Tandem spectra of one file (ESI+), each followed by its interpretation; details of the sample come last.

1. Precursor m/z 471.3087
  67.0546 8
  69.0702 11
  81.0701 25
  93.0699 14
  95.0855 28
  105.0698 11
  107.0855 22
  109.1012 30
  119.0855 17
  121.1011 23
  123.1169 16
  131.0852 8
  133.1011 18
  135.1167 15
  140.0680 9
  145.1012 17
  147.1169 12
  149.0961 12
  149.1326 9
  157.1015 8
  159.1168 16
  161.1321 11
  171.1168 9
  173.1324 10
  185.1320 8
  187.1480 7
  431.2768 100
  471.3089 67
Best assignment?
Tentative composition C27H44NaO5+. (p = 0.61). tR 4.1 min.
Possible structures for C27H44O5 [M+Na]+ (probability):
- 0.06 C=CCC1C(O)C2C(CC(O)C3(C)C(C(C)CCC(=O)O)CCC23)C2(C)CCC(O)CC12
- 0.05 C=CCOC(=O)CCC(C)C1CCC2C3C(O)CC4CC(O)CCC4(C)C3CC(O)C12C
- 0.89 none of these
Annotated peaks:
- 67.0546 C5H7+
- 69.0702 C5H9+
- 81.0701 C6H9+
- 93.0699 C7H9+
- 95.0855 C7H11+
- 105.0698 C8H9+
- 107.0855 C8H11+
- 109.1012 C8H13+
- 119.0855 C9H11+
- 123.1169 C9H15+
- 131.0852 C10H11+
- 135.1167 C10H15+
- 145.1012 C11H13+
- 147.1169 C11H15+
- 149.0961 C10H13O+
- 149.1326 C11H17+
- 157.1015 C12H13+
- 159.1168 C12H15+
- 161.1321 C12H17+
- 171.1168 C13H15+
- 173.1324 C13H17+
- 185.1320 C14H17+
- 187.1480 C14H19+
- 471.3089 precursor

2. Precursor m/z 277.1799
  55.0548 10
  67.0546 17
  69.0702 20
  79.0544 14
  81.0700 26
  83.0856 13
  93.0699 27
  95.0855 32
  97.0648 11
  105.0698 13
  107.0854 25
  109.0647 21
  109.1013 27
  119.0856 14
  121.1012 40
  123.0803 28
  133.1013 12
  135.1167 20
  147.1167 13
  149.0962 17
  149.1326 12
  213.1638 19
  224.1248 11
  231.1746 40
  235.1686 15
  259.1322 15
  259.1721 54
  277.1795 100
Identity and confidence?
The ion is C17H25O3+. (p = 0.99). tR 4.1 min.
Possible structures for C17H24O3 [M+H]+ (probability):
- 0.10 13-Keto-8(14)-Podocarpen-18-oic acid, CC1(C(=O)O)CCCC2(C)C3CCC(=O)C=C3CCC12
- 0.90 none of these
Annotated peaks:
- 55.0548 C4H7+
- 67.0546 C5H7+
- 69.0702 C5H9+
- 79.0544 C6H7+
- 81.0700 C6H9+
- 83.0856 C6H11+
- 93.0699 C7H9+
- 95.0855 C7H11+
- 97.0648 C6H9O+
- 105.0698 C8H9+
- 107.0854 C8H11+
- 109.0647 C7H9O+
- 109.1013 C8H13+
- 119.0856 C9H11+
- 123.0803 C8H11O+
- 135.1167 C10H15+
- 147.1167 C11H15+
- 149.0962 C10H13O+
- 149.1326 C11H17+
- 213.1638 C16H21+ (CH2O2 + H2O lost)
- 231.1746 C16H23O+ (CH2O2 lost)
- 235.1686 C15H23O2+ (C2H2O lost)
- 277.1795 precursor

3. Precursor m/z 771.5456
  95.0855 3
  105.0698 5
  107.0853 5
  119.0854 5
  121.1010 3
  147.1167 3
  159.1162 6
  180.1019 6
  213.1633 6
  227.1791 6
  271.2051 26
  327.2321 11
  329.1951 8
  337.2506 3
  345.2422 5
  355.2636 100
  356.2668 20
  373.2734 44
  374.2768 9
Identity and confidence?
Small ions: 119.0854 C9H11+, 107.0853 C8H11+, 105.0698 C8H9+. No formula scored well. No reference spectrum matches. tR 4.1 min.

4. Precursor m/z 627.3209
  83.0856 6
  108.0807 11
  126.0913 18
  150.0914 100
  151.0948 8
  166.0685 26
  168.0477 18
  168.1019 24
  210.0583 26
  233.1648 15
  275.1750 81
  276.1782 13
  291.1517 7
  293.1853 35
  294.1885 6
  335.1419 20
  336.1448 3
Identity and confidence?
Tentative composition C33H47N4O6S+. (p = 0.81). tR 4.0 min.
Annotated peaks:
- 83.0856 C6H11+
- 108.0807 C7H10N+
- 126.0913 C7H12NO+
- 150.0914 C9H12NO+
- 166.0685 C9H12NS+
- 168.0477 C8H10NOS+
- 168.1019 C9H14NO2+
- 210.0583 C10H12NO2S+
- 233.1648 C14H21N2O+
- 275.1750 C16H23N2O2+
- 291.1517 C16H23N2OS+
- 293.1853 C16H25N2O3+

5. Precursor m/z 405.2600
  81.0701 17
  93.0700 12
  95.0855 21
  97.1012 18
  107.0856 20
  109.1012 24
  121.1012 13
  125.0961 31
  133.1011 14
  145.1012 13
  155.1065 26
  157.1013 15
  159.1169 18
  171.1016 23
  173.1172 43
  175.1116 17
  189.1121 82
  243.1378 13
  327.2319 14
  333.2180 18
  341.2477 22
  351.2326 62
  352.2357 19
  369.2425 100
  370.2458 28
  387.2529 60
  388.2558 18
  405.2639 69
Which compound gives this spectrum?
The ion is C24H37O5+. Class: Steroids and steroid derivatives. A better scan would help confirm this. (p = 0.92). tR 4.0 min.
Possible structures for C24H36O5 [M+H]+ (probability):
- 0.17 3alpha,11-Dihydroxy-12-oxo-5beta-chol-9(11)-en-24-oic Acid, CC(CCC(=O)O)C1CCC2C3CCC4CC(O)CCC4(C)C3=C(O)C(=O)C12C
- 0.05 2beta,3beta-Dihydroxy-6-oxo-5alpha-chol-7-en-24-oic acid, CC(CCC(=O)O)C1CCC2C3=CC(=O)C4CC(O)C(O)CC4(C)C3CCC21C
- 0.03 6,7-diketolithocholic acid, CC(CCC(=O)O)C1CCC2C3C(=O)C(=O)C4CC(O)CCC4(C)C3CCC12C
- 0.03 3alpha-Hydroxy-1,7-dioxo-5beta-cholan-24-oic Acid, CC(CCC(=O)O)C1CCC2C3C(=O)CC4CC(O)CC(=O)C4(C)C3CCC12C
- 0.72 none of these
Annotated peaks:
- 81.0701 C6H9+
- 93.0700 C7H9+
- 95.0855 C7H11+
- 97.1012 C7H13+
- 107.0856 C8H11+
- 109.1012 C8H13+
- 125.0961 C8H13O+
- 145.1012 C11H13+
- 155.1065 C9H15O2+
- 157.1013 C12H13+
- 159.1169 C12H15+
- 171.1016 C9H15O3+
- 173.1172 C9H17O3+
- 175.1116 C12H15O+
- 189.1121 C9H17O4+
- 243.1378 C16H19O2+
- 327.2319 C22H31O2+ (C2H6O3 lost)
- 341.2477 C23H33O2+ (CH2O2 + H2O lost)
- 351.2326 C24H31O2+ (3 H2O lost)
- 369.2425 C24H33O3+ (2 H2O lost)
- 387.2529 C24H35O4+ (H2O lost)
- 405.2639 precursor

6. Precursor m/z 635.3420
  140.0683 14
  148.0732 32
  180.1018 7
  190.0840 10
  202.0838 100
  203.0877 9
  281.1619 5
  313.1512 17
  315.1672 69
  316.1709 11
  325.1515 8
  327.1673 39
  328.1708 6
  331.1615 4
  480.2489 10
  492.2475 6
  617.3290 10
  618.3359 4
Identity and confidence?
Tentative composition C33H48N4NaO7+. (p = 0.69). tR 4.1 min.
Annotated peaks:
- 140.0683 C5H11NNaO2+
- 148.0732 C7H11NNaO+
- 180.1018 C10H14NO2+
- 190.0840 C9H13NNaO2+
- 617.3290 C33H46N4NaO6+ (H2O lost)

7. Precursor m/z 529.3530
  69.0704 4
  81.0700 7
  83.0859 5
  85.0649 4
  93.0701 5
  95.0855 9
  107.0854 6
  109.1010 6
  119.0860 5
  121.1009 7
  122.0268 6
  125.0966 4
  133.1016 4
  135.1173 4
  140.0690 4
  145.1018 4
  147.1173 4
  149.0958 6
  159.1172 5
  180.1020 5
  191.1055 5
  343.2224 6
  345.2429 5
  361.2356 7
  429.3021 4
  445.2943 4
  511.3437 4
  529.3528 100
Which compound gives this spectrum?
Tentative composition C32H49O6+. (p = 0.80). tR 4.0 min.
Annotated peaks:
- 69.0704 C5H9+
- 81.0700 C6H9+
- 83.0859 C6H11+
- 85.0649 C5H9O+
- 93.0701 C7H9+
- 95.0855 C7H11+
- 107.0854 C8H11+
- 109.1010 C8H13+
- 119.0860 C9H11+
- 125.0966 C8H13O+
- 135.1173 C10H15+
- 145.1018 C11H13+
- 147.1173 C11H15+
- 149.0958 C10H13O+
- 159.1172 C12H15+
- 191.1055 C12H15O2+
- 345.2429 C22H33O3+
- 361.2356 C22H33O4+
- 429.3021 C27H41O4+
- 445.2943 C27H41O5+ (C5H8O lost)
- 511.3437 C32H47O5+ (H2O lost)
- 529.3528 precursor

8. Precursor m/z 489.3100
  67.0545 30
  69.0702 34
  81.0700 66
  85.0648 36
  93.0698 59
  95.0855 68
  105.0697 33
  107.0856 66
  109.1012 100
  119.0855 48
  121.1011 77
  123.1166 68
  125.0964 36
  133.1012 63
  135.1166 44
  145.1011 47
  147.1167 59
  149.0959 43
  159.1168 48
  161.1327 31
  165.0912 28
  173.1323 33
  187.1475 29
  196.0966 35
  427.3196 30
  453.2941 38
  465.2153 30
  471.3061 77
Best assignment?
Small ions: 173.1323 C13H17+, 161.1327 C12H17+, 159.1168 C12H15+, 147.1167 C11H15+, 145.1011 C11H13+, 135.1166 C10H15+, 123.1166 C9H15+, 119.0855 C9H11+, 109.1012 C8H13+, 107.0856 C8H11+, 105.0697 C8H9+, 95.0855 C7H11+, 93.0698 C7H9+, 81.0700 C6H9+, 69.0702 C5H9+, 67.0545 C5H7+. No formula scored well. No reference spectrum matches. tR 4.0 min.

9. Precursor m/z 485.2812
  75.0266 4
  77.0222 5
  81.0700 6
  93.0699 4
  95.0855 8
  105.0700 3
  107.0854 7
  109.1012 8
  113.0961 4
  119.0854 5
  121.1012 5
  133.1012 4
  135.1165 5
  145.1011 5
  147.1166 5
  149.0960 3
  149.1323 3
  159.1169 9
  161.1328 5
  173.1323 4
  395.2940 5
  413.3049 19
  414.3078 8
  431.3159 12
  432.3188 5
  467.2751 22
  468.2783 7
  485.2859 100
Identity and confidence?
Small ions: 173.1323 C13H17+, 161.1328 C12H17+, 159.1169 C12H15+, 149.1323 C11H17+, 147.1166 C11H15+, 145.1011 C11H13+, 135.1165 C10H15+, 119.0854 C9H11+, 109.1012 C8H13+, 107.0854 C8H11+, 105.0700 C8H9+, 95.0855 C7H11+, 93.0699 C7H9+, 81.0700 C6H9+, 77.0222 C2H5O3+. No formula scored well. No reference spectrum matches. tR 4.1 min.

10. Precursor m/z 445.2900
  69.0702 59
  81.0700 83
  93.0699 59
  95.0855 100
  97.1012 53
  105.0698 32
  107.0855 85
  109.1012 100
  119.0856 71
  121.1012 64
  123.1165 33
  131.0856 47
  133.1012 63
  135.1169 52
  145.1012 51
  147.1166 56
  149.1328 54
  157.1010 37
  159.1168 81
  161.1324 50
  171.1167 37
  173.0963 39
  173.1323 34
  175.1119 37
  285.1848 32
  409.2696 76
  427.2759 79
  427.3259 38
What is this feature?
Mass differences fit 2 H2O to 409.2696. Formula candidates: C22H41N2O7+ (score 0.58, explains 94%). If right, neutral C22H40N2O7, [M+H]+. If C22H41N2O7+: main product ions: 409.2696 C22H37N2O5+, 285.1848 C19H25O2+, 175.1119 C12H15O+, 173.1323 C13H17+, 173.0963 C12H13O+, 171.1167 C13H15+, 161.1324 C12H17+, 159.1168 C12H15+, 157.1010 C12H13+, 149.1328 C11H17+, 147.1166 C11H15+, 145.1012 C11H13+, 135.1169 C10H15+, 131.0856 C10H11+, 123.1165 C9H15+, 119.0856 C9H11+, 109.1012 C8H13+, 107.0855 C8H11+, 105.0698 C8H9+, 97.1012 C7H13+, 95.0855 C7H11+, 93.0699 C7H9+, 81.0700 C6H9+, 69.0702 C5H9+. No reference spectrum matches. tR 4.1 min.

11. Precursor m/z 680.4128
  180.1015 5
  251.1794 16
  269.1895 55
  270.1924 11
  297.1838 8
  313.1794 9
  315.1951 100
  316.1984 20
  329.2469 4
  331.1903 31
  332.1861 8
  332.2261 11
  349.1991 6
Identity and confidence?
Tentative composition C40H58NO8+. (p = 0.56). tR 4.0 min.
Annotated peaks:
- 180.1015 C10H14NO2+
- 251.1794 C19H23+
- 269.1895 C19H25O+
- 297.1838 C20H25O2+
- 313.1794 C20H25O3+
- 315.1951 C20H27O3+
- 331.1903 C20H27O4+
- 332.1861 C19H26NO4+
- 349.1991 C20H29O5+

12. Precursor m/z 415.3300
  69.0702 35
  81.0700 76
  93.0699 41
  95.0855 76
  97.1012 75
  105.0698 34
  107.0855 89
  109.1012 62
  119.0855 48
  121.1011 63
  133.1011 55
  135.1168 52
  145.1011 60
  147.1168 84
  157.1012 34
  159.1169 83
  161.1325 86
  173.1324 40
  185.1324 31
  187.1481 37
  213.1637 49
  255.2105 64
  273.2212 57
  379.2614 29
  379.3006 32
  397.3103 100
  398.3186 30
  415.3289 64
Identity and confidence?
Small ions: 173.1324 C13H17+, 161.1325 C12H17+, 159.1169 C12H15+, 157.1012 C12H13+, 147.1168 C11H15+, 145.1011 C11H13+, 135.1168 C10H15+, 119.0855 C9H11+, 109.1012 C8H13+, 107.0855 C8H11+, 105.0698 C8H9+, 97.1012 C7H13+, 95.0855 C7H11+, 93.0699 C7H9+, 81.0700 C6H9+, 69.0702 C5H9+. No formula scored well. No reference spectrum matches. tR 4.0 min.

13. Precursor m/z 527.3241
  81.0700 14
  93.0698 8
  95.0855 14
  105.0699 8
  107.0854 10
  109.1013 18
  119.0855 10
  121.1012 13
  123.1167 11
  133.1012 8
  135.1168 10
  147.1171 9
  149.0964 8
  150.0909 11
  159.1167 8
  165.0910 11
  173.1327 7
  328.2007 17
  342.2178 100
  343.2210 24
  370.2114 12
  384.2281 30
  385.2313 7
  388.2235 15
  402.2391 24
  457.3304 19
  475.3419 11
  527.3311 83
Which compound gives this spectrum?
Small ions: 173.1327 C13H17+, 159.1167 C12H15+, 147.1171 C11H15+, 135.1168 C10H15+, 123.1167 C9H15+, 119.0855 C9H11+, 109.1013 C8H13+, 107.0854 C8H11+, 105.0699 C8H9+, 95.0855 C7H11+, 93.0698 C7H9+, 81.0700 C6H9+. No formula scored well. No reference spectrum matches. tR 4.1 min.

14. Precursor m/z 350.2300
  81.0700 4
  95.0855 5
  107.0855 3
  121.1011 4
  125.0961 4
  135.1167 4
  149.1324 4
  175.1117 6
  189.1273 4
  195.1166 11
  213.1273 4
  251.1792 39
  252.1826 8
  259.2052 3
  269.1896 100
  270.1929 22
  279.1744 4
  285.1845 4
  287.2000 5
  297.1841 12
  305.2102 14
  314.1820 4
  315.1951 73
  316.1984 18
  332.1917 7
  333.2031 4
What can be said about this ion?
Tentatively CC(C)(O)c1ccc2c(c1)C(O)CC1C(C)(C(=O)O)CCCC21C or a related isomer (C20H28O4, [M+NH4]+). (p = 0.65). tR 4.0 min.
Possible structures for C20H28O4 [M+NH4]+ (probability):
- 0.28 CC(C)(O)c1ccc2c(c1)C(O)CC1C(C)(C(=O)O)CCCC21C
- 0.12 CC(CO)c1ccc2c(c1)C(O)CC1C(C)(C(=O)O)CCCC21C
- 0.05 1beta,7beta-Dihydroxydehydroabietic acid, CC(C)c1ccc2c(c1)C(O)CC1C(C)(C(=O)O)CCC(O)C21C
- 0.03 CC(C)(O)c1ccc2c(c1)CCC1C(C)(C(=O)O)CCC(O)C21C
- 0.03 CC(O)(CO)c1ccc2c(c1)CCC1C(C)(C(=O)O)CCCC21C
- 0.49 none of these
Annotated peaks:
- 95.0855 C7H11+
- 135.1167 C10H15+
- 175.1117 C12H15O+
- 189.1273 C13H17O+
- 251.1792 C19H23+ (CH9NO4 lost)
- 269.1896 C19H25O+ (CH7NO3 lost)
- 279.1744 C20H23O+ (H9NO3 lost)
- 287.2000 C19H27O2+ (CH5NO2 lost)
- 297.1841 C20H25O2+ (2 H2O + NH3 lost)
- 305.2102 C19H29O3+ (CH3NO lost)
- 315.1951 C20H27O3+ (H2O + NH3 lost)

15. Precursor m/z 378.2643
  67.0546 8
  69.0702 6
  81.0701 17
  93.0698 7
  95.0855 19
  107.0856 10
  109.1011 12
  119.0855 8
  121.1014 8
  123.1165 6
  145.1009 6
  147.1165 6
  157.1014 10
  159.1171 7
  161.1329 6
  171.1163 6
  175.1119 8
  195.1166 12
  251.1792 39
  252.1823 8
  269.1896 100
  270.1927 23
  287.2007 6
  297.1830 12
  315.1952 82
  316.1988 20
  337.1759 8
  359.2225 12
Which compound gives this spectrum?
Ion C22H36NO4+, likely [M+NH4]+ of C22H32O4; structure open. Class: Prenol lipids. (p = 0.83). tR 4.0 min.
Annotated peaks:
- 67.0546 C5H7+
- 69.0702 C5H9+
- 81.0701 C6H9+
- 93.0698 C7H9+
- 95.0855 C7H11+
- 107.0856 C8H11+
- 109.1011 C8H13+
- 119.0855 C9H11+
- 123.1165 C9H15+
- 145.1009 C11H13+
- 147.1165 C11H15+
- 157.1014 C12H13+
- 159.1171 C12H15+
- 161.1329 C12H17+
- 171.1163 C13H15+
- 175.1119 C12H15O+
- 195.1166 C15H15+
- 251.1792 C19H23+
- 269.1896 C19H25O+
- 287.2007 C19H27O2+ (C3H9NO2 lost)
- 297.1830 C20H25O2+ (C2H11NO2 lost)
- 315.1952 C20H27O3+ (C2H9NO lost)

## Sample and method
Organism: Rattus norvegicus
Acquired on: Q Exactive
This injection: material: feces
Study: ONR RatStudy
Tags: Sleep Deprivation
Repository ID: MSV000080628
